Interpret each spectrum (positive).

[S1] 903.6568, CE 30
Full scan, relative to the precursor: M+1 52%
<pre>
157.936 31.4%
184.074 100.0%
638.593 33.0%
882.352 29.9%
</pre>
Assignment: Tentatively the lipid PC 44:8 (C52H88NO8P, [M+NH4]+). This scan alone may not settle the call. Observed at 6.9 min.
Assigned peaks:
- 184.074 = C5H15NO4P+

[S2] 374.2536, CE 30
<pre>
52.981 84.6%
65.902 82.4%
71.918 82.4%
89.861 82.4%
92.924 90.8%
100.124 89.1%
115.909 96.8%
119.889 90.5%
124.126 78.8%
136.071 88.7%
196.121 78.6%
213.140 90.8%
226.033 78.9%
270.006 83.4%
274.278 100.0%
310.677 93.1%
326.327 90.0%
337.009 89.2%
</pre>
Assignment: Best ion formula, uncertain: C19H36NO6+. This scan alone may not settle the call. Much of the strong signal is not assigned to this ion. The spectrum may be mixed. Observed at 6.9 min.

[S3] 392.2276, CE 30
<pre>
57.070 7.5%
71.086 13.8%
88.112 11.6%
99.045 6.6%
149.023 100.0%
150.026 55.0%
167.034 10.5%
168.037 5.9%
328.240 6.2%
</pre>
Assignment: Best ion formula, uncertain: C18H34NO8+. The call may need more than this one scan. The spectrum may be mixed. Observed at 6.9 min.
Assigned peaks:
- 57.070 = C4H9+
- 71.086 = C5H11+
- 99.045 = C5H7O2+
- 149.023 = C8H5O3+
- 167.034 = C8H7O4+

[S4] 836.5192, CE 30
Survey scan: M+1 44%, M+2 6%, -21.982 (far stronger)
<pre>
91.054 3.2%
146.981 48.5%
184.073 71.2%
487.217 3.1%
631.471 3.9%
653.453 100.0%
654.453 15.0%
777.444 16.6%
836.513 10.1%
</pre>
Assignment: Tentatively the lipid PC 36:4;O (C44H80NO9P, [M+K]+). Another ion of the same compound would help confirm this. Observed at 6.9 min.
Assigned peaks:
- 777.444 = C41H71KO9P+ (C3H9N lost)
- 836.513 = C44H80KNO9P+ precursor

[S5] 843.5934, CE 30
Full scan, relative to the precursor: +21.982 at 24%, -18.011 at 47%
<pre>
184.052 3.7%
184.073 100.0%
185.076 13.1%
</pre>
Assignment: Tentatively the lipid PC 38:4;O2 (C46H84NO10P, [M+H]+). The selected precursor is its M+1 isotope peak. Observed at 6.9 min.

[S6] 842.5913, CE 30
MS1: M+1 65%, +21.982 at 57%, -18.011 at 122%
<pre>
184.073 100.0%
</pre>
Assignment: Tentatively the lipid PC 38:4;O2 (C46H84NO10P, [M+H]+). This scan alone may not settle the call. Observed at 6.9 min.
Assigned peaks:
- 184.073 = C5H15NO4P+

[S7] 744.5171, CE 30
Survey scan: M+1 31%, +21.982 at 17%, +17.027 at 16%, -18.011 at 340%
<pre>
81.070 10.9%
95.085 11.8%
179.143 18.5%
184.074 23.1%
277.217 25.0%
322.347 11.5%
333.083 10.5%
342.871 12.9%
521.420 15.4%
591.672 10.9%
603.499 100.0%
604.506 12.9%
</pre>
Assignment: Best ion formula, uncertain: C40H75NO9P+. This scan alone may not settle the call. Observed at 6.9 min.

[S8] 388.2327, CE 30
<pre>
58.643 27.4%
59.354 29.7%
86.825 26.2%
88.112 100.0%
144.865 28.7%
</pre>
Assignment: Best ion formula, uncertain: C19H34NO7+. This scan alone may not settle the call. Much of the strong signal is not assigned to this ion. The spectrum may be mixed. Observed at 6.9 min.

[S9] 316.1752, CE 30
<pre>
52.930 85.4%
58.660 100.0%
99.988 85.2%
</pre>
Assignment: Best ion formula, uncertain: C15H26NO6+. This scan alone may not settle the call. Much of the strong signal is not assigned to this ion. The spectrum may be mixed. Observed at 6.9 min.

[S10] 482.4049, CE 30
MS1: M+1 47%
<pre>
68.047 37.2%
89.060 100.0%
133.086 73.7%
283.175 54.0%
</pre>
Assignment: Ion C25H56NO7+, likely [M+NH4]+ of C25H52O7; structure open. Class: Organooxygen compounds. This scan alone may not settle the call. Observed at 6.9 min.
Candidates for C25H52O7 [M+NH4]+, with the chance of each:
- 0.30 CCCCCCCCCCCCCOCCOCCOCCOCCOCCOCCO
- 0.04 CCCCCCCCCCCC(C)OCCOCCOCCOCCOCCOCCO (in silico)
- 0.03 CC(C)CCCCCCCCCCOCCOCCOCCOCCOCCOCCO
- 0.63 none of these
Assigned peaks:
- 283.175 = C12H27O7+ (C13H29N lost)

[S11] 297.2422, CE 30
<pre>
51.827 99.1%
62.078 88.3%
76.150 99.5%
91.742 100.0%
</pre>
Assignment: Composition C18H33O3+; not identified further. This scan alone may not settle the call. Much of the strong signal is not assigned to this ion. The spectrum may be mixed. Observed at 6.9 min.

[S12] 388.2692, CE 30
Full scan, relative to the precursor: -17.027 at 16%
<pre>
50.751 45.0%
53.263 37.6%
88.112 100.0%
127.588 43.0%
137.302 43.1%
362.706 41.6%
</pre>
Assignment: Best ion formula, uncertain: C20H38NO6+. This scan alone may not settle the call. Much of the strong signal is not assigned to this ion. Observed at 6.9 min.

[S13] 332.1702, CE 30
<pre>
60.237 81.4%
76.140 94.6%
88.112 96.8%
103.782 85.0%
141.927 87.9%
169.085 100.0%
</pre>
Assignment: Best ion formula, uncertain: C15H26NO7+. Much of the strong signal is not assigned to this ion. The spectrum may be mixed. Observed at 6.9 min.

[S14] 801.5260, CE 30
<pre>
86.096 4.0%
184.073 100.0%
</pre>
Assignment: Likely the lipid PC 38:9 (C46H74NO8P, [M+H]+). The selected precursor is its M+1 isotope peak. The spectrum may be mixed. Observed at 6.9 min.

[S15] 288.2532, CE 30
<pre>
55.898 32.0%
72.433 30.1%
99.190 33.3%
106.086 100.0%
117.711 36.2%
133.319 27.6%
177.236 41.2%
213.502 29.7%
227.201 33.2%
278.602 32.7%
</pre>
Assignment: Tentatively Lauryl diethanolamide, CCCCCCCCCCCC(=O)N(CCO)CCO or a related isomer (C16H33NO3, [M+H]+). Much of the strong signal is not assigned to this ion. The spectrum may be mixed. Observed at 6.9 min.

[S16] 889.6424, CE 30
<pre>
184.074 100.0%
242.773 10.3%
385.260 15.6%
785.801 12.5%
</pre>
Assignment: Best ion formula, uncertain: C51H90N2O8P+. Observed at 6.9 min.
Assigned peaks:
- 184.074 = C5H15NO4P+
- 385.260 = C20H38N2O3P+

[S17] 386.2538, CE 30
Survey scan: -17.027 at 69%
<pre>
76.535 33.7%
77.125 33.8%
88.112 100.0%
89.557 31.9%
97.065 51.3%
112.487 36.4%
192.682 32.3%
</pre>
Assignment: Best ion formula, uncertain: C20H36NO6+. This scan alone may not settle the call. Observed at 6.9 min.

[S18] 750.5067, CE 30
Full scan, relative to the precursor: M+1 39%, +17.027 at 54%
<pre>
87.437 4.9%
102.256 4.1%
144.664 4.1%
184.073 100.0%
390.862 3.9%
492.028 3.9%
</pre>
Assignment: Ion C42H73NO8P+, likely [M+H]+ of C42H72NO8P; structure open. Class: Glycerophospholipids. Observed at 6.9 min.
Assigned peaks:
- 184.073 = C5H15NO4P+

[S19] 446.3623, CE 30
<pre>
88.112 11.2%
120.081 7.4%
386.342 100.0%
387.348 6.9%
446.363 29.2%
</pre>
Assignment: Best ion formula, uncertain: C28H48NO3+. This scan alone may not settle the call. The spectrum may be mixed. Observed at 6.9 min.
Assigned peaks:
- 88.112 = C5H14N+
- 120.081 = C8H10N+
- 386.342 = C26H44NO+ (C2H4O2 lost)
- 446.363 = C28H48NO3+ precursor

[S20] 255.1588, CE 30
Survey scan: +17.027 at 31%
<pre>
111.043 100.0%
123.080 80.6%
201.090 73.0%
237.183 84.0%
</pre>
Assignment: Composition C14H23O4+; not identified further. This scan alone may not settle the call. Observed at 6.9 min.
Assigned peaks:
- 111.043 = C6H7O2+ (C8H16O2 lost)
- 123.080 = C8H11O+ (C6H12O3 lost)

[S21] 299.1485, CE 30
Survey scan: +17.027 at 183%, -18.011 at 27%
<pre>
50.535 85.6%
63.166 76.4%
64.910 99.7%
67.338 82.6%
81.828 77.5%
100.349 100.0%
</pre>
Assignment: Best ion formula, uncertain: C15H23O6+. Another ion of the same compound would help confirm this. Much of the strong signal is not assigned to this ion. Observed at 6.9 min.

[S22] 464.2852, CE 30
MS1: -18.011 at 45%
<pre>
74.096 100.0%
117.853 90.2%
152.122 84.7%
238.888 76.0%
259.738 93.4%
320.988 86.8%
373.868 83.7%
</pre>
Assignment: Best ion formula, uncertain: C22H42NO9+. Another ion of the same compound would help confirm this. Much of the strong signal is not assigned to this ion. Observed at 6.9 min.

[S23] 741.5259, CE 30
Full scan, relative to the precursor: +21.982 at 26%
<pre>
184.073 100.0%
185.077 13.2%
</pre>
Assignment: Best ion formula, uncertain: C41H75NO8P+. Observed at 6.9 min.

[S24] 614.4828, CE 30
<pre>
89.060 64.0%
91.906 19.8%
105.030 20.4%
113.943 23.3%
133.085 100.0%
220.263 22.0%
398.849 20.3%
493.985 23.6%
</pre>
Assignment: Best ion formula, uncertain: C31H68NO10+. Observed at 6.9 min.
Candidates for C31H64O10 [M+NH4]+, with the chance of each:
- 0.20 CCCCCCCCCCCCCOCCOCCOCCOCCOCCOCCOCCOCCOCCO
- 0.80 none of these
Assigned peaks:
- 89.060 = C4H9O2+
- 133.085 = C6H13O3+

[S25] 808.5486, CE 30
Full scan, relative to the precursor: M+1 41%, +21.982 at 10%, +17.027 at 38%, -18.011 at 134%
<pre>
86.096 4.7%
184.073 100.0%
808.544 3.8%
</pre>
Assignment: Best ion formula, uncertain: C43H80NNaO9P+. Class: Glycerophospholipids. Another ion of the same compound would help confirm this. Observed at 6.9 min.
Assigned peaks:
- 86.096 = C5H12N+
- 808.544 = C43H80NNaO9P+ precursor

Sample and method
Source: Caenorhabditis elegans
Acquired on: Thermo Orbitrap ID-X Tribrid
Time: day 1 adult
Method: positive mode lipidomics, C18
Material: whole worms (day 1 adults)
Medium: NGM plates with OP50, 51 mM NaCl
Genotype: wild type
This injection: sample source: C.Elegans tissue
Study: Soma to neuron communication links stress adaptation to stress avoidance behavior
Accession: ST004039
